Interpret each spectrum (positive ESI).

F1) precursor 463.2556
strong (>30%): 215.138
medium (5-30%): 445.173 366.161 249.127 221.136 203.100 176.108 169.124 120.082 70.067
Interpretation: Best ion formula, uncertain: C23H35N4O6+. Retention time: 8.7 min.

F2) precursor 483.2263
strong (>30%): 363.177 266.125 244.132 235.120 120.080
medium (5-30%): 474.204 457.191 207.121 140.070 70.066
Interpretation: Small ions: 70.066 C4H8N+. Possible markers: 70.066 (proline immonium). Formula: undetermined. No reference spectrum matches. Retention time: 8.7 min.

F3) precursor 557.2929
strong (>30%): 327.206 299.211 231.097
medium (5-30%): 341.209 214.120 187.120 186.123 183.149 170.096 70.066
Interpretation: Small ions: 70.066 C4H8N+. Possible markers: 70.066 (proline immonium). Formula: undetermined. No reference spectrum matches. Retention time: 8.8 min.

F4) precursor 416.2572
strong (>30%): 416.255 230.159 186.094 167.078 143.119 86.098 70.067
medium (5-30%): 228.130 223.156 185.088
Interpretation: Small ions: 143.119 C7H15N2O+. Formula: undetermined. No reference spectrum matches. Retention time: 8.8 min.

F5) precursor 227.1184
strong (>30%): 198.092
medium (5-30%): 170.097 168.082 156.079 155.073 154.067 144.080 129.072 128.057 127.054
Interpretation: Candidate ion formulas, none certain: C14H15N2O+ 0.79. Top candidate: [M+H]+ of C14H14N2O. Assuming C14H15N2O+: assigned ions: 198.092 C13H12NO+, 170.097 C12H12N+, 168.082 C12H10N+, 154.067 C11H8N+, 127.054 C10H7+. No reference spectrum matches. Retention time: 8.8 min.

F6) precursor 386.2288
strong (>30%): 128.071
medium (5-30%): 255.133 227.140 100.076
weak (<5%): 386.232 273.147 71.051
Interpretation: C18H32N3O6+; most likely C18H31N3O6 as [M+H]+. No structure assigned. Retention time: 8.8 min.
Peaks: 100.076 C5H10NO+ | 128.071 C6H10NO2+ | 227.140 C11H19N2O3+ | 255.133 C12H19N2O4+ | 386.232 C18H32N3O6+ (precursor)

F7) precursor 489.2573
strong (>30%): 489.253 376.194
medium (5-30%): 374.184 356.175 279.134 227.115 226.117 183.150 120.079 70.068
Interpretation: Formula: undetermined. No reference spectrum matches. Retention time: 8.8 min.

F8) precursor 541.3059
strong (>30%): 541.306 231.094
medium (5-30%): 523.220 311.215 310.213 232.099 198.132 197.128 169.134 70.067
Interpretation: C25H42N5O8+; most likely C25H41N5O8 as [M+H]+. No structure assigned. The selected precursor is its M+1 isotope peak. Retention time: 8.8 min.

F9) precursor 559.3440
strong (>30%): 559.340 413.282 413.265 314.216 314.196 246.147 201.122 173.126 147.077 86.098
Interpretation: Small ions: 86.098 C5H12N+. Possible markers: 86.098 (leucine or isoleucine immonium). Formula: undetermined. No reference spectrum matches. Retention time: 8.8 min.

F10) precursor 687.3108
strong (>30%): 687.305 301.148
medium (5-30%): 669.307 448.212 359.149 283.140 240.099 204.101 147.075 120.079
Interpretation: Formula: undetermined. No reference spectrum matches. Retention time: 8.8 min.

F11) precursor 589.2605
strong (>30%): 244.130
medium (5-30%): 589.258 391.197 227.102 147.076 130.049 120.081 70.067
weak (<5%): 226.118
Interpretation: Likely NC(=O)CCC(NC(=O)C1CCCN1C(=O)C(Cc1ccccc1)NC(=O)C(CO)NC(=O)C1CCC(=O)N1)C(=O)O or a close isomer (C27H36N6O9, [M+H]+). Retention time: 8.9 min.
Peaks: 120.081 C8H10N+ | 130.049 C5H8NO3+ | 147.076 C5H11N2O3+ | 227.102 C10H15N2O4+ | 244.130 C10H18N3O4+ | 589.258 C27H37N6O9+ (precursor)
Ranked candidates for C27H36N6O9 [M+H]+: NC(=O)CCC(NC(=O)C1CCCN1C(=O)C(Cc1ccccc1)NC(=O)C(CO)NC(=O)C1CCC(=O)N1)C(=O)O: 0.75 | none of these: 0.25

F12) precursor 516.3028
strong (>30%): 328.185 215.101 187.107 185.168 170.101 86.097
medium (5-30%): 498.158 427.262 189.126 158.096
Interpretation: Best ion formula, uncertain: C23H42N5O8+. Retention time: 8.9 min.
Peaks: 86.097 C5H12N+ | 189.126 C11H15N3+• | 215.101 C4H15N4O6+
Ranked candidates for C23H41N5O8 [M+H]+: CC(C)CC(NC(=O)C(CC(C)C)NC(=O)C(CC(=O)O)NC(=O)C(N)C(C)C)C(=O)NCC(=O)O: 0.20 | none of these: 0.80

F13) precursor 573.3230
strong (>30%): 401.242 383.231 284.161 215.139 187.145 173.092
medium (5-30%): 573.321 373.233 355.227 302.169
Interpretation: Best ion formula, uncertain: C25H45N6O9+. Retention time: 8.9 min.
Peaks: 173.092 C7H13N2O3+ | 187.145 C9H19N2O2+ | 284.161 C13H22N3O4+ | 302.169 C8H24N5O7+ | 373.233 C18H33N2O6+ | 573.321 C25H45N6O9+ (precursor)

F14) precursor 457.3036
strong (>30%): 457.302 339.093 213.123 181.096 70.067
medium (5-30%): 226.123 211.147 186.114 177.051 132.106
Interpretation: Formula: undetermined. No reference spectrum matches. Retention time: 8.9 min.

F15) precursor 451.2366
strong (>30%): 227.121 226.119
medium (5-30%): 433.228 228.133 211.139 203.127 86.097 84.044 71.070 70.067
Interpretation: Small ions: 86.097 C5H12N+, 84.044 C4H6NO+. Formula: undetermined. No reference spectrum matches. Retention time: 9.0 min.

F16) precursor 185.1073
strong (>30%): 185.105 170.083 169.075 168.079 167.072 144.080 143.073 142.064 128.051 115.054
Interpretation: Small ions: 115.054 C9H7+. Formula: undetermined. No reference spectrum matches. Retention time: 9.0 min.

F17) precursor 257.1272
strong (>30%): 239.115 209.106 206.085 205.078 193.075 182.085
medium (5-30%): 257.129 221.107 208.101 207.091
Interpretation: Best ion formula, uncertain: C15H17N2O2+. Retention time: 9.0 min.
Peaks: 182.085 C12H10N2+• | 205.078 C14H9N2+ loss of CH8O2 | 206.085 C14H10N2+• | 207.091 C14H11N2+ loss of CH6O2 | 208.101 C14H12N2+• | 221.107 C15H13N2+ loss of 2 H2O | 257.129 C15H17N2O2+ (precursor)

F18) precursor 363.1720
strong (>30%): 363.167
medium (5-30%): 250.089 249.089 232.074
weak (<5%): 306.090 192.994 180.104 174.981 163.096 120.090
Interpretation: The ion is C16H25N3NaO5+. The selected precursor is its M+1 isotope peak. Retention time: 9.0 min.

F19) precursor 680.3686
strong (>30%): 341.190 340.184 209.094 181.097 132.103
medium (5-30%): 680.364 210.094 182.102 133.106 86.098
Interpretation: The ion is C32H51N6O10+. The selected precursor is its M+1 isotope peak. Retention time: 9.0 min.

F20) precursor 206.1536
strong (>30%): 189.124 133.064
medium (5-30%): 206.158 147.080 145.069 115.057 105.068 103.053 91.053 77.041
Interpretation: The ion is C13H20NO+. Retention time: 9.0 min.

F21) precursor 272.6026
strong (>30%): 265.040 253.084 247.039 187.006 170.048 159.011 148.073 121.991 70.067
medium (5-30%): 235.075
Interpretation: Formula: undetermined. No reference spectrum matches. Retention time: 9.0 min.

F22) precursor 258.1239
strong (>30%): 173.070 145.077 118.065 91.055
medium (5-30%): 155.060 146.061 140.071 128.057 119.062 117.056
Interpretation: C14H16N3O2+; most likely C14H15N3O2 as [M+H]+. No structure assigned. Retention time: 9.1 min.
Peaks: 91.055 C7H7+ | 118.065 C8H8N+ | 119.062 C7H7N2+ | 140.071 C7H10NO2+ | 145.077 C9H9N2+ | 146.061 C9H8NO+ | 155.060 C10H7N2+

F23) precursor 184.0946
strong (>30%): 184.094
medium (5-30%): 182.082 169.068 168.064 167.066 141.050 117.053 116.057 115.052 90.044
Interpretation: Best ion formula, uncertain: C12H11N2+. The selected precursor is its M+1 isotope peak. Retention time: 9.1 min.

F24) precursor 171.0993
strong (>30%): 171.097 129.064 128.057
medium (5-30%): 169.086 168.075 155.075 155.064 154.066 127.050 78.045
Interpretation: The ion is C12H12N+. The selected precursor is its M+1 isotope peak. Retention time: 9.1 min.

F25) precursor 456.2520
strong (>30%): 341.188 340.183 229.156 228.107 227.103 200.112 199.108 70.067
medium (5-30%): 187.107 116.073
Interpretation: C21H35N4O7+; most likely C21H34N4O7 as [M+H]+. No structure assigned. Class: Polypeptides. The selected precursor is its M+1 isotope peak. Retention time: 9.1 min.

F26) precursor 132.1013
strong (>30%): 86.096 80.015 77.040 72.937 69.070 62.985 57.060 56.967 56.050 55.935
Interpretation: C6H14NO2+; most likely C6H13NO2 as [M+H]+. No structure assigned. Some main peaks are unassigned, so the spectrum may be mixed. Retention time: 9.2 min.

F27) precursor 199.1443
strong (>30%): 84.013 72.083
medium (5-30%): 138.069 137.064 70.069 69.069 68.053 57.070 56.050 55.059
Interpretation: Best ion formula, uncertain: C10H19N2O2+. This spectrum alone may not be enough to confirm it. Some main peaks are unassigned, so the spectrum may be mixed. Retention time: 9.2 min.

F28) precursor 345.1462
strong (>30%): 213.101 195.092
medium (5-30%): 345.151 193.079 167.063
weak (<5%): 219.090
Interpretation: C18H21N2O5+; most likely C18H20N2O5 as [M+H]+. No structure assigned. Retention time: 9.2 min.
Peaks: 195.092 C13H11N2+ | 213.101 C13H13N2O+
Ranked candidates for C18H20N2O5 [M+H]+: OC1COC(OCCc2nccc3c2[nH]c2ccccc23)C(O)C1O (in silico): 0.13 | none of these: 0.87

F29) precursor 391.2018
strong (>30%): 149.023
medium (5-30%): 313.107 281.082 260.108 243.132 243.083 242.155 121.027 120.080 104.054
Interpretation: Best ion formula, uncertain: C24H27N2O3+. Retention time: 9.2 min.
Peaks: 120.080 C8H10N+ | 149.023 C8H5O3+ | 242.155 C16H20NO+ | 260.108 C18H14NO+

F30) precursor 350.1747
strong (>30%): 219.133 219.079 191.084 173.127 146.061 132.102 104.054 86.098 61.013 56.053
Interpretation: Best ion formula, uncertain: C14H28N3O5S+. This spectrum alone may not be enough to confirm it. Retention time: 9.2 min.

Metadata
Source given for the study: vinegar
Acquired on: Agilent 5977B,  TripleTOF5600
Sample metadata: material: commercial vinegar
Study: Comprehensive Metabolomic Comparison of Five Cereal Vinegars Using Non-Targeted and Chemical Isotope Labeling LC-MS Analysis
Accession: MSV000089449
